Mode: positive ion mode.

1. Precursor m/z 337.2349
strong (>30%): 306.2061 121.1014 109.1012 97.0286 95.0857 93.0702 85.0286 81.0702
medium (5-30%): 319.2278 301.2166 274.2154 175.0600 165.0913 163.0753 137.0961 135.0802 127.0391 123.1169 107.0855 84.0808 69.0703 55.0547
Low-mass fragments fit 123.1169 C9H15+, 121.1014 C9H13+, 109.1012 C8H13+, 107.0855 C8H11+, 95.0857 C7H11+, 93.0702 C7H9+, 85.0286 C4H5O2+, 84.0808 C5H10N+, 81.0702 C6H9+, 69.0703 C5H9+, 55.0547 C4H7+. Often a marker: 84.0808 (lysine or pipecolate immonium); isomers are possible. Formula: undetermined. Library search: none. RT = 204 s

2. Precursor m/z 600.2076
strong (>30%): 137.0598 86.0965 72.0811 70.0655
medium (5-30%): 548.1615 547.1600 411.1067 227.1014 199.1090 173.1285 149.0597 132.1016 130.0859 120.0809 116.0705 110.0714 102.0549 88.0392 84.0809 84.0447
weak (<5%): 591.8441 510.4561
Best ion formula, uncertain: C30H34NO12+. A better scan would help confirm this. RT = 200 s.
Peak assignments: 137.0598 C8H9O2+ | 149.0597 C9H9O2+ | 411.1067 C22H19O8+ | 547.1600 C30H27O10+ (2 H2O + NH3 lost)

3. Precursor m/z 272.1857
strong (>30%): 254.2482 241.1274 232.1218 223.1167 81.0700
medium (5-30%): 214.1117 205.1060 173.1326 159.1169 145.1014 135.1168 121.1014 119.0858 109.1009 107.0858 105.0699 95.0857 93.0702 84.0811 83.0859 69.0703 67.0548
Best ion formula, uncertain: C14H26NO4+. RT = 202 s

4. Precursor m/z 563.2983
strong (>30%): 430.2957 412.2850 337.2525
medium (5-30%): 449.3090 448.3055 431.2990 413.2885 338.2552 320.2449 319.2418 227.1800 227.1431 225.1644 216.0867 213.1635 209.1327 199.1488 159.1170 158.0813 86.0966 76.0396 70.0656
Tentatively CC(CCC(=O)NCC(=O)O)C1CCC2C3C(O)CC4CC(OS(=O)(=O)O)CCC4(C)C3CC(O)C12C or a related isomer (C26H43NO9S, [M+NH4]+). Class: Steroids and steroid derivatives. RT = 208 s.
Peak assignments: 70.0656 C4H8N+ | 76.0396 C2H6NO2+ | 86.0966 C5H12N+ | 158.0813 C7H12NO3+ | 159.1170 C12H15+ | 199.1488 C15H19+ | 213.1635 C16H21+ | 216.0867 C9H14NO5+ | 225.1644 C17H21+ | 227.1431 C16H19O+ | 227.1800 C17H23+ | 412.2850 C23H40O6+•
Candidates for C26H43NO9S [M+NH4]+, with the chance of each: 27% CC(CCC(=O)NCC(=O)O)C1CCC2C3C(O)CC4CC(OS(=O)(=O)O)CCC4(C)C3CC(O)C12C | 8% CC(CCC(=O)NCC(=O)O)C1CCC2C3C(OS(=O)(=O)O)CC4CC(O)CCC4(C)C3CC(O)C12C | 65% none of these

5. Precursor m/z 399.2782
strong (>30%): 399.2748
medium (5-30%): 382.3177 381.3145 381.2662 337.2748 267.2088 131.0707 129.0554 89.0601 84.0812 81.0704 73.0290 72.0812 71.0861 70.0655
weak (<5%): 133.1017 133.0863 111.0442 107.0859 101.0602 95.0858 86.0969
Best ion formula, uncertain: C18H40NO8+. The selected precursor is its M+1 isotope peak. RT = 204 s

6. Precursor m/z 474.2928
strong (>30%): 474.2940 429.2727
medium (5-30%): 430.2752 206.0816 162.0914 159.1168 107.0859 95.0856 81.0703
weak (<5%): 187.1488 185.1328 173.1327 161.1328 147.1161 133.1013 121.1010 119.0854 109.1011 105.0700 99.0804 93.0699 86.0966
Ion C24H41N3NaO5+, likely [M+Na]+ of C24H41N3O5; structure open. This ion alone may not settle the call. RT = 206 s.
Peak assignments: 81.0703 C6H9+ | 86.0966 C5H12N+ | 93.0699 C7H9+ | 95.0856 C7H11+ | 99.0804 C6H11O+ | 105.0700 C8H9+ | 107.0859 C8H11+ | 109.1011 C8H13+ | 119.0854 C9H11+ | 121.1010 C9H13+ | 133.1013 C10H13+ | 147.1161 C11H15+ | 159.1168 C12H15+ | 161.1328 C12H17+ | 162.0914 C10H12NO+ | 173.1327 C13H17+ | 185.1328 C14H17+ | 187.1488 C14H19+ | 206.0816 C11H12NO3+ | 429.2727 C23H38N2NaO4+ (CH3NO lost) | 474.2940 C24H41N3NaO5+ precursor

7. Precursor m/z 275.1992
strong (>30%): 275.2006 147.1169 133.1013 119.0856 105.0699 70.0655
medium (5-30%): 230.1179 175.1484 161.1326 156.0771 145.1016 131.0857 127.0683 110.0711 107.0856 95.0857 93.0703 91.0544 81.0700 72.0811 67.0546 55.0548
Low-mass fragments fit 161.1326 C12H17+, 147.1169 C11H15+, 145.1016 C11H13+, 133.1013 C10H13+, 131.0857 C10H11+, 119.0856 C9H11+, 110.0711 C5H8N3+, 107.0856 C8H11+, 105.0699 C8H9+, 95.0857 C7H11+, 93.0703 C7H9+, 91.0544 C7H7+, 81.0700 C6H9+, 72.0811 C4H10N+, 70.0655 C4H8N+, 67.0546 C5H7+, 55.0548 C4H7+. Often a marker: 110.0711 (histidine immonium), 91.0544 (benzyl or tropylium), 70.0655 (proline immonium); isomers are possible. Formula: undetermined. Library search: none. RT = 201 s

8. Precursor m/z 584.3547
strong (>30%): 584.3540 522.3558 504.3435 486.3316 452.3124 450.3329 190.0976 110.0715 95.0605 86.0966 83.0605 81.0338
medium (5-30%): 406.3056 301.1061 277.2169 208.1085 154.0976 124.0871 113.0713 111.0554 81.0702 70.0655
Precursor loses C5H8O4 to 452.3124. Low-mass fragments fit 113.0713 C5H9N2O+, 111.0554 C5H7N2O+, 95.0605 C5H7N2+, 86.0966 C5H12N+, 83.0605 C4H7N2+, 81.0702 C6H9+, 70.0655 C4H8N+. Often a marker: 86.0966 (leucine or isoleucine immonium), 70.0655 (proline immonium); isomers are possible. Tentative formulas, best first: C29H50N3O9+ (100% of fragment height). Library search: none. RT = 205 s

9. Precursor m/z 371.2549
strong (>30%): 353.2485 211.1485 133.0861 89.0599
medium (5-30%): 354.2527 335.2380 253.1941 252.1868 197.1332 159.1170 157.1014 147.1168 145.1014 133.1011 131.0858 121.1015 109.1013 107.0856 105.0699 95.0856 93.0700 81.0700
Low-mass fragments fit 159.1170 C12H15+, 157.1014 C12H13+, 147.1168 C11H15+, 145.1014 C11H13+, 133.1011 C10H13+, 131.0858 C10H11+, 121.1015 C9H13+, 109.1013 C8H13+, 107.0856 C8H11+, 105.0699 C8H9+, 95.0856 C7H11+, 93.0700 C7H9+, 89.0599 C4H9O2+, 81.0700 C6H9+. Often a marker: 89.0599 (polyethylene glycol unit); isomers are possible. Formula: undetermined. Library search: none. RT = 205 s

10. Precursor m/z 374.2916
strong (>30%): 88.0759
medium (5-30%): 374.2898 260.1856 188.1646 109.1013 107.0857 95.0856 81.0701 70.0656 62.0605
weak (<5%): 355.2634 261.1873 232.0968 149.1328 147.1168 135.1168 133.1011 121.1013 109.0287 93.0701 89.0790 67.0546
Ion C20H40NO5+, likely [M+H]+ of C20H39NO5; structure open. A better scan would help confirm this. RT = 203 s.
Peak assignments: 62.0605 C2H8NO+ | 67.0546 C5H7+ | 70.0656 C4H8N+ | 81.0701 C6H9+ | 88.0759 C4H10NO+ | 95.0856 C7H11+ | 107.0857 C8H11+ | 109.1013 C8H13+ | 188.1646 C10H22NO2+ | 260.1856 C13H26NO4+ | 374.2898 C20H40NO5+ precursor

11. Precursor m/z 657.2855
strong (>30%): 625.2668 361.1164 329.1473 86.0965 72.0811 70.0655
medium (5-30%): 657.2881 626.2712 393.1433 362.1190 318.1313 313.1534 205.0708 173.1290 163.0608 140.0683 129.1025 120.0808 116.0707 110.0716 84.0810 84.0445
Ion C34H42N4NaO8+, likely [M+Na]+ of C34H42N4O8; structure open. RT = 207 s.
Peak assignments: 70.0655 C4H8N+ | 72.0811 C4H10N+ | 84.0445 C4H6NO+ | 84.0810 C5H10N+ | 86.0965 C5H12N+ | 110.0716 C5H8N3+ | 116.0707 C5H10NO2+ | 120.0808 C8H10N+ | 129.1025 C6H13N2O+ | 140.0683 C5H11NNaO2+ | 173.1290 C8H17N2O2+ | 625.2668 C33H38N4NaO7+ (CH4O lost) | 657.2881 C34H42N4NaO8+ precursor
Candidates for C34H42N4O8 [M+Na]+, with the chance of each: 16% CCC1=C(C)C(Cc2[nH]c(C3c4[nH]c(CC5NC(=O)C(C)=C5CCO)c(C)c4C(=O)C3C(=O)OC)c(CCC(=O)O)c2C)NC1=O (in silico) | 84% none of these

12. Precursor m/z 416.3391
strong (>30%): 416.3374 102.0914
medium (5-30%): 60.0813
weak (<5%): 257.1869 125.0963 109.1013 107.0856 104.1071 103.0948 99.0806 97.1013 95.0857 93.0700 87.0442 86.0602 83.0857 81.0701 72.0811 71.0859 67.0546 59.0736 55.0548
Best ion formula, uncertain: C23H46NO5+. RT = 206 s.
Peak assignments: 55.0548 C4H7+ | 60.0813 C3H10N+ | 67.0546 C5H7+ | 71.0859 C5H11+ | 72.0811 C4H10N+ | 81.0701 C6H9+ | 83.0857 C6H11+ | 86.0602 C4H8NO+ | 97.1013 C7H13+ | 99.0806 C6H11O+ | 102.0914 C5H12NO+ | 104.1071 C5H14NO+ | 125.0963 C8H13O+ | 416.3374 C23H46NO5+ precursor

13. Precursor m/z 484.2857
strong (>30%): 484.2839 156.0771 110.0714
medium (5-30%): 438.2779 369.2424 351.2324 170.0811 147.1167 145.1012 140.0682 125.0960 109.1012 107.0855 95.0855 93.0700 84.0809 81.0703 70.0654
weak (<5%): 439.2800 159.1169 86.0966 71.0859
Low-mass fragments fit 159.1169 C12H15+, 147.1167 C11H15+, 145.1012 C11H13+, 109.1012 C8H13+, 107.0855 C8H11+, 95.0855 C7H11+, 93.0700 C7H9+, 86.0966 C5H12N+, 84.0809 C5H10N+, 81.0703 C6H9+, 71.0859 C5H11+, 70.0654 C4H8N+. Often a marker: 84.0809 (lysine or pipecolate immonium); isomers are possible. Formula: undetermined. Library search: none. RT = 206 s

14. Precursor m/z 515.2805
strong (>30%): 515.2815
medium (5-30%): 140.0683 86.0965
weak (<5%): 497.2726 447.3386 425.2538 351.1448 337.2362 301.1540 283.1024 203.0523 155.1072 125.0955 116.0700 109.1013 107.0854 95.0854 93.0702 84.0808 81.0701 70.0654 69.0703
Precursor loses H2O to 497.2726. Low-mass fragments fit 155.1072 C9H15O2+, 116.0700 C5H10NO2+, 109.1013 C8H13+, 107.0854 C8H11+, 95.0854 C7H11+, 93.0702 C7H9+, 86.0965 C5H12N+, 84.0808 C5H10N+, 81.0701 C6H9+, 70.0654 C4H8N+, 69.0703 C5H9+. Often a marker: 86.0965 (leucine or isoleucine immonium), 70.0654 (proline immonium); isomers are possible. Formula: undetermined. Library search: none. RT = 207 s

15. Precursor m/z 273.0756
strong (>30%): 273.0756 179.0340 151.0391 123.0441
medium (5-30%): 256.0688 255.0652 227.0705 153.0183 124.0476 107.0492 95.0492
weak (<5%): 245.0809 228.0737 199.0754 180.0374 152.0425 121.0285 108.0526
Tentatively BIDD:ER0071, O=C1c2c(O)cc(O)cc2OCC1c1ccc(O)cc1 (C15H12O5, [M+H]+). RT = 207 s.
Peak assignments: 95.0492 C6H7O+ | 107.0492 C7H7O+ | 123.0441 C7H7O2+ | 151.0391 C8H7O3+ | 153.0183 C7H5O4+ | 179.0340 C9H7O4+ (C6H6O lost) | 227.0705 C14H11O3+ (CH2O2 lost) | 245.0809 C14H13O4+ (CO lost) | 255.0652 C15H11O4+ (H2O lost) | 273.0756 C15H13O5+ precursor
Candidates for C15H12O5 [M+H]+, with the chance of each: 53% BIDD:ER0071, O=C1c2c(O)cc(O)cc2OCC1c1ccc(O)cc1 | 18% 6-Hydroxydihydrodaidzein, O=C1c2cc(O)c(O)cc2OCC1c1ccc(O)cc1 | 5% 8-Hydroxydihydrodaidzein, O=C1c2ccc(O)c(O)c2OCC1c1ccc(O)cc1 | 4% 7,8-dihydroxy-3-(4-hydroxyphenyl)-3,4-dihydrochromen-2-one, O=C1Oc2c(ccc(O)c2O)CC1c1ccc(O)cc1 | 20% none of these

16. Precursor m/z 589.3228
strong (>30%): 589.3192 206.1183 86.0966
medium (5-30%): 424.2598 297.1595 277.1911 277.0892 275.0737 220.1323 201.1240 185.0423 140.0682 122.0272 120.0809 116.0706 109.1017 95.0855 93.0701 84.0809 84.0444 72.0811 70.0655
Low-mass fragments fit 120.0809 C8H10N+, 116.0706 C5H10NO2+, 109.1017 C8H13+, 95.0855 C7H11+, 93.0701 C7H9+, 86.0966 C5H12N+, 84.0809 C5H10N+, 84.0444 C4H6NO+, 72.0811 C4H10N+, 70.0655 C4H8N+. Often a marker: 120.0809 (phenylalanine immonium), 86.0966 (leucine or isoleucine immonium), 84.0809 (lysine or pipecolate immonium); isomers are possible. Formula: undetermined. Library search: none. RT = 202 s

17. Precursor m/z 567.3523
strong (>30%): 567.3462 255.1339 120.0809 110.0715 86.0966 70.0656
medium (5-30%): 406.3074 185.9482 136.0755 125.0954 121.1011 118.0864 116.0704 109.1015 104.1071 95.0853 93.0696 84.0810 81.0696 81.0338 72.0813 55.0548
Low-mass fragments fit 121.1011 C9H13+, 120.0809 C8H10N+, 118.0864 C5H12NO2+, 116.0704 C5H10NO2+, 109.1015 C8H13+, 104.1071 C5H14NO+, 95.0853 C7H11+, 93.0696 C7H9+, 86.0966 C5H12N+, 84.0810 C5H10N+, 81.0696 C6H9+, 81.0338 C5H5O+, 72.0813 C4H10N+, 70.0656 C4H8N+, 55.0548 C4H7+. Often a marker: 120.0809 (phenylalanine immonium), 86.0966 (leucine or isoleucine immonium), 84.0810 (lysine or pipecolate immonium); isomers are possible. Formula: undetermined. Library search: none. RT = 201 s

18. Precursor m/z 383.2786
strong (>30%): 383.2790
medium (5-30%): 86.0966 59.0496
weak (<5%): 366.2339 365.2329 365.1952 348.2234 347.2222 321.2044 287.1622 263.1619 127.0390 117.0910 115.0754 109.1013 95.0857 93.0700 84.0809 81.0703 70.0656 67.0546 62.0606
Low-mass fragments fit 109.1013 C8H13+, 95.0857 C7H11+, 93.0700 C7H9+, 86.0966 C5H12N+, 84.0809 C5H10N+, 81.0703 C6H9+, 70.0656 C4H8N+, 67.0546 C5H7+, 62.0606 C2H8NO+, 59.0496 C3H7O+. Often a marker: 86.0966 (leucine or isoleucine immonium), 84.0809 (lysine or pipecolate immonium), 70.0656 (proline immonium); isomers are possible. Formula: undetermined. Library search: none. RT = 207 s

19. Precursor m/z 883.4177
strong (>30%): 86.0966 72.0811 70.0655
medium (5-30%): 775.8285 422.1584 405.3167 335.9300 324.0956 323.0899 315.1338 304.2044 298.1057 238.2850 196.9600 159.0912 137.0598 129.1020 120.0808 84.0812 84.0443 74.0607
Low-mass fragments fit 159.0912 C10H11N2+, 120.0808 C8H10N+, 86.0966 C5H12N+, 84.0812 C5H10N+, 84.0443 C4H6NO+, 74.0607 C3H8NO+, 72.0811 C4H10N+, 70.0655 C4H8N+. Often a marker: 120.0808 (phenylalanine immonium), 86.0966 (leucine or isoleucine immonium), 70.0655 (proline immonium); isomers are possible. Formula: undetermined. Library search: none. RT = 206 s

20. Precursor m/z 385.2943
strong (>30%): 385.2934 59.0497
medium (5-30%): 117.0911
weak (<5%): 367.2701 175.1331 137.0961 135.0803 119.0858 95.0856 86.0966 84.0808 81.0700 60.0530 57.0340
Best ion formula, uncertain: C22H41O5+. A better scan would help confirm this. RT = 200 s.
Peak assignments: 57.0340 C3H5O+ | 59.0497 C3H7O+ | 95.0856 C7H11+ | 117.0911 C6H13O2+ | 175.1331 C9H19O3+ | 385.2934 C22H41O5+ precursor

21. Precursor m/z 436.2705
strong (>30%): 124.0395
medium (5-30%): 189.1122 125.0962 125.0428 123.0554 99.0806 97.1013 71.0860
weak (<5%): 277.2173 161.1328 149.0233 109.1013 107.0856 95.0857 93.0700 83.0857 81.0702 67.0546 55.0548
Low-mass fragments fit 97.1013 C7H13+, 71.0860 C5H11+. Formula: undetermined. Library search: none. RT = 203 s

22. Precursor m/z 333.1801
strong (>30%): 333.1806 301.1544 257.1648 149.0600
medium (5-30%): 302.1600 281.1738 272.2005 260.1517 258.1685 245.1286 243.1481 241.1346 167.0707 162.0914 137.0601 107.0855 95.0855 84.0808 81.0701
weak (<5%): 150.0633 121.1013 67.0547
Best ion formula, uncertain: C18H25N2O4+. RT = 202 s.
Peak assignments: 67.0547 C5H7+ | 81.0701 C6H9+ | 84.0808 C5H10N+ | 95.0855 C7H11+ | 107.0855 C8H11+ | 121.1013 C9H13+ | 137.0601 C8H9O2+ | 149.0600 C9H9O2+ | 162.0914 C10H12NO+ | 167.0707 C9H11O3+ | 241.1346 C15H17N2O+ (C3H8O3 lost) | 243.1481 C15H19N2O+ (C3H6O3 lost) | 245.1286 C14H17N2O2+ (C4H8O2 lost) | 257.1648 C16H21N2O+ (C2H4O3 lost) | 301.1544 C17H21N2O3+ (CH4O lost) | 333.1806 C18H25N2O4+ precursor

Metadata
Source: Mus musculus
Instrument: Q Exactive
Strain: C57BL/6N
Method: C18 UHPLC, Q Exactive, positive mode
Material: feces
Study: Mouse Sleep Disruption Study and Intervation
Tags: Sleep Disruption
MassIVE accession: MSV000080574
